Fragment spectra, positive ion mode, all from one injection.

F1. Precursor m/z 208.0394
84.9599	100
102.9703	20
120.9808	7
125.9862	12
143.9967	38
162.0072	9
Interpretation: Likely calcium adduct ion: CaC7H10N3O2+. tR 34.4 min.

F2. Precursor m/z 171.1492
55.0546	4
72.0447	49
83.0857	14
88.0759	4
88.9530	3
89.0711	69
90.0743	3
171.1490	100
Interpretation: Likely formula C9H18N2O ([M+H]+, ion C9H19N2O+). tR 34.5 min.
Annotated peaks: 171.1490 C9H19N2O+ (precursor); 89.0711 C3H9N2O+ (loss of C6H10); 88.0759 C4H10NO+ (loss of C5H9N); 83.0857 C6H11+ (loss of C3H8N2O); 72.0447 C3H6NO+ (loss of C6H13N); 55.0546 C4H7+
Candidates for C9H18N2O [M+H]+, with the chance of each: 3-Cyclohexyl-1,1-dimethylurea, CN(C)C(=O)NC1CCCCC1: 14%; other: 86%

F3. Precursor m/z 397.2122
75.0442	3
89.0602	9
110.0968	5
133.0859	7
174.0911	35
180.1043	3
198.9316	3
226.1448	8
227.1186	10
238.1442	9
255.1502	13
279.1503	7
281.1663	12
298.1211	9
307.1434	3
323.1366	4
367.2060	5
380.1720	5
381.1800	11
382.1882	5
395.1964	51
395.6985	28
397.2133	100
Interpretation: Likely formula C23H28N2O4 ([M+H]+, ion C23H29N2O4+). tR 34.5 min.
Annotated peaks: 397.2133 C23H29N2O4+ (precursor); 381.1800 C22H25N2O4+ (loss of CH4); 307.1434 C19H19N2O2+ (loss of C4H10O2); 298.1211 C21H16NO+ (loss of C2H13NO3); 281.1663 C18H21N2O+; 279.1503 C18H19N2O+; 255.1502 C16H19N2O+; 238.1442 C13H20NO3+; 227.1186 C14H15N2O+; 226.1448 C12H20NO3+; 174.0911 C11H12NO+; 110.0968 C7H12N+; 75.0442 C3H7O2+
Candidates, with the chance of each: Paynantheine, C=CC1CN2CCc3c([nH]c4cccc(OC)c34)C2CC1C(=COC)C(=O)OC as [M+H]+: 5%; 7-Hydroxymitragynine, CCC1CN2CCC3(O)C(=Nc4cccc(OC)c43)C2CC1C(=COC)C(=O)OC as [M+H-H2O]+: 5%; other: 90%

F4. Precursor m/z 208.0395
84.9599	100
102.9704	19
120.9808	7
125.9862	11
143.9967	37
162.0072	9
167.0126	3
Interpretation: Likely calcium adduct ion: CaC7H10N3O2+. tR 34.5 min.

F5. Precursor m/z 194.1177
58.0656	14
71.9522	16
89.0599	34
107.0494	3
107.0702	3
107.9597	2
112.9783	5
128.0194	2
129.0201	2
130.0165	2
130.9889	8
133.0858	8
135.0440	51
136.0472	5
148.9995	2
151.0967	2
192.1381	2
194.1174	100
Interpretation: Ion formula C11H16NO2+; adduct and structure open. This scan alone may not settle the call. tR 34.5 min.
Annotated peaks: 194.1174 C11H16NO2+ (precursor); 135.0440 C8H7O2+ (loss of C3H9N); 107.0494 C7H7O+ (loss of C4H9NO); 58.0656 C3H8N+
Candidates for C11H16NO2 [M]+, with the chance of each: (4-carboxyphenyl)methyl-trimethylazanium, C[N+](C)(C)Cc1ccc(C(=O)O)cc1: 37%; other: 63%

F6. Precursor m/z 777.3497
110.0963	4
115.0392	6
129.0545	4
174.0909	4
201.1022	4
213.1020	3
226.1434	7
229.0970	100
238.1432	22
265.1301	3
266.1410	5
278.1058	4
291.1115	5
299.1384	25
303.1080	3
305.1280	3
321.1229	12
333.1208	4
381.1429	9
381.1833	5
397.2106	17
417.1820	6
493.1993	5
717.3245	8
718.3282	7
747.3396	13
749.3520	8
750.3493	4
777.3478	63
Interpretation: Neutral losses: CH2O to 747.3396. Fragments with one fitting formula: 115.0392 C5H7O3+. tR 34.5 min.

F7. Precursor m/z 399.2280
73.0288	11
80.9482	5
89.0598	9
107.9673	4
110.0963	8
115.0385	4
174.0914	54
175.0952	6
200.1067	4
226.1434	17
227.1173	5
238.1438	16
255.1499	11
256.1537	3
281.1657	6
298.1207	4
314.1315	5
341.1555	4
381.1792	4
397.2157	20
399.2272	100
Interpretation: Tentatively Mitragynine, CCC1CN2CCc3c([nH]c4cccc(OC)c34)C2CC1C(=COC)C(=O)OC (C23H30N2O4, [M+H]+). Class: Corynanthean-type alkaloids. tR 34.5 min.
Annotated peaks: 399.2272 C23H31N2O4+ (precursor); 281.1657 C18H21N2O+; 255.1499 C16H19N2O+; 238.1438 C13H20NO3+; 227.1173 C14H15N2O+; 226.1434 C12H20NO3+; 200.1067 C13H14NO+; 174.0914 C11H12NO+; 115.0385 C5H7O3+; 110.0963 C7H12N+; 73.0288 C3H5O2+
Candidates for C23H30N2O4 [M+H]+, with the chance of each: Mitragynine, CCC1CN2CCc3c([nH]c4cccc(OC)c34)C2CC1C(=COC)C(=O)OC: 60%; CCC1(C=C(OC)C(=O)OC)CCCN2CCc3c([nH]c4ccc(OC)cc34)C21: 6%; CCC1CN2CCC3(O)C(=Nc4cccc(C)c43)C2CC1C(=COC)C(=O)OC: 5%; CCC1CN2CCc3c([nH]c4cccc(OC)c34)C2CC1C(=CCO)C(=O)OC: 4%; CCC1CN2CCc3c([nH]c4cccc(OC)c34)C2CC1C(=COC)C(=O)CO: 3%; other: 22%

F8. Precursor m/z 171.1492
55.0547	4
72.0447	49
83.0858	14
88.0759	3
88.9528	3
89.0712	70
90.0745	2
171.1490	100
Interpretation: Likely formula C9H18N2O ([M+H]+, ion C9H19N2O+). tR 34.6 min.
Annotated peaks: 171.1490 C9H19N2O+ (precursor); 89.0712 C3H9N2O+ (loss of C6H10); 88.0759 C4H10NO+ (loss of C5H9N); 83.0858 C6H11+ (loss of C3H8N2O); 72.0447 C3H6NO+ (loss of C6H13N); 55.0547 C4H7+
Candidates for C9H18N2O [M+H]+, with the chance of each: 3-Cyclohexyl-1,1-dimethylurea, CN(C)C(=O)NC1CCCCC1: 14%; other: 86%

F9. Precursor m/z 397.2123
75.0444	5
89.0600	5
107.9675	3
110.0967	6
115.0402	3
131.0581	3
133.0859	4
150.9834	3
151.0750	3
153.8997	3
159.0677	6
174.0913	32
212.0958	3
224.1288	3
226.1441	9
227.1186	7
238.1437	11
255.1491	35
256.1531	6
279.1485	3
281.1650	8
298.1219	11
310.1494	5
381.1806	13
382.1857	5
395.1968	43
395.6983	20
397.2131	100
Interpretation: Likely formula C23H28N2O4 ([M+H]+, ion C23H29N2O4+). tR 34.6 min.
Annotated peaks: 397.2131 C23H29N2O4+ (precursor); 381.1806 C22H25N2O4+ (loss of CH4); 298.1219 C21H16NO+ (loss of C2H13NO3); 281.1650 C18H21N2O+; 279.1485 C18H19N2O+; 255.1491 C16H19N2O+; 238.1437 C13H20NO3+; 227.1186 C14H15N2O+; 226.1441 C12H20NO3+; 224.1288 C12H18NO3+; 174.0913 C11H12NO+; 159.0677 C10H9NO+•; 151.0750 C9H11O2+; 110.0967 C7H12N+; 75.0444 C3H7O2+
Candidates, with the chance of each: Paynantheine, C=CC1CN2CCc3c([nH]c4cccc(OC)c34)C2CC1C(=COC)C(=O)OC as [M+H]+: 5%; 7-Hydroxymitragynine, CCC1CN2CCC3(O)C(=Nc4cccc(OC)c43)C2CC1C(=COC)C(=O)OC as [M+H-H2O]+: 5%; other: 90%

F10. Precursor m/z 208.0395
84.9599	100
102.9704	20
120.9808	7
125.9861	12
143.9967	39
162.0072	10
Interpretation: Likely calcium adduct ion: CaC7H10N3O2+. tR 34.6 min.

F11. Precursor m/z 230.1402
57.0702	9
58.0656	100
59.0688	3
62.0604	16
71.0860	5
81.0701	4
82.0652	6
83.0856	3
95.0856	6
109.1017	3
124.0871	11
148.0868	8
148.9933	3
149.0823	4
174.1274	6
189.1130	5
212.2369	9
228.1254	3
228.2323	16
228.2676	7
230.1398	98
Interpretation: Best ion formula, uncertain: C12H16N5+. tR 34.6 min.
Annotated peaks: 230.1398 C12H16N5+ (precursor); 189.1130 C10H13N4+ (loss of C2H3N); 149.0823 C7H9N4+ (loss of C5H7N); 148.0868 C8H10N3+ (loss of C4H6N2); 124.0871 C6H10N3+; 95.0856 C7H11+; 82.0652 C5H8N+; 71.0860 C5H11+; 58.0656 C3H8N+; 57.0702 C4H9+
Candidates for C12H15N5 [M+H]+, with the chance of each: Cc1cc(C)nc(Nc2nc(C)cc(C)n2)n1: 12%; Cc1cc(Nc2cc(C)nc(C)n2)nc(C)n1: 12%; Cc1cc(Nc2nc(C)cc(C)n2)nc(C)n1 (in silico): 4%; other: 72%

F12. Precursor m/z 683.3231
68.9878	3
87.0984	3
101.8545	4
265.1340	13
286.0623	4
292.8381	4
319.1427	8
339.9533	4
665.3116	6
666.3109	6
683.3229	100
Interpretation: Formula candidates: C29H51N2O16+ (56% of fragment height). Neutral losses: H2O to 665.3116. tR 34.6 min.

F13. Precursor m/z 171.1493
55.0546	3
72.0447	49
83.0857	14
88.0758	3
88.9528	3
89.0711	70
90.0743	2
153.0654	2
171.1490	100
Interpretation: Likely formula C9H18N2O ([M+H]+, ion C9H19N2O+). tR 34.6 min.
Annotated peaks: 171.1490 C9H19N2O+ (precursor); 89.0711 C3H9N2O+ (loss of C6H10); 88.0758 C4H10NO+ (loss of C5H9N); 83.0857 C6H11+ (loss of C3H8N2O); 72.0447 C3H6NO+ (loss of C6H13N); 55.0546 C4H7+
Candidates for C9H18N2O [M+H]+, with the chance of each: 3-Cyclohexyl-1,1-dimethylurea, CN(C)C(=O)NC1CCCCC1: 14%; other: 86%

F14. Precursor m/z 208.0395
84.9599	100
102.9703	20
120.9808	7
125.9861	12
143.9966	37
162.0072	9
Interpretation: Likely calcium adduct ion: CaC7H10N3O2+. tR 34.6 min.

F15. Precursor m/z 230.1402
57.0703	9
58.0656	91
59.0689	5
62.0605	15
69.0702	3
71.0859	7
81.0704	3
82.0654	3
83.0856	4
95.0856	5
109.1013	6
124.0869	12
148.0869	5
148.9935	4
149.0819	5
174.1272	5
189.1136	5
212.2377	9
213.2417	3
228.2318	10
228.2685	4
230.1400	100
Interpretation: Best ion formula, uncertain: C12H16N5+. tR 34.6 min.
Annotated peaks: 230.1400 C12H16N5+ (precursor); 189.1136 C10H13N4+ (loss of C2H3N); 149.0819 C7H9N4+ (loss of C5H7N); 148.0869 C8H10N3+ (loss of C4H6N2); 124.0869 C6H10N3+; 109.1013 C8H13+; 95.0856 C7H11+; 83.0856 C6H11+; 71.0859 C5H11+; 58.0656 C3H8N+; 57.0703 C4H9+
Candidates for C12H15N5 [M+H]+, with the chance of each: Cc1cc(C)nc(Nc2nc(C)cc(C)n2)n1: 12%; Cc1cc(Nc2cc(C)nc(C)n2)nc(C)n1: 12%; Cc1cc(Nc2nc(C)cc(C)n2)nc(C)n1 (in silico): 4%; other: 72%

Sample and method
Organism: Mitragyna speciosa
Mass spectrometer: Q Exactive Plus
Material: leaf
Strain: red vein
Method: positive mode, Q Exactive Plus
Data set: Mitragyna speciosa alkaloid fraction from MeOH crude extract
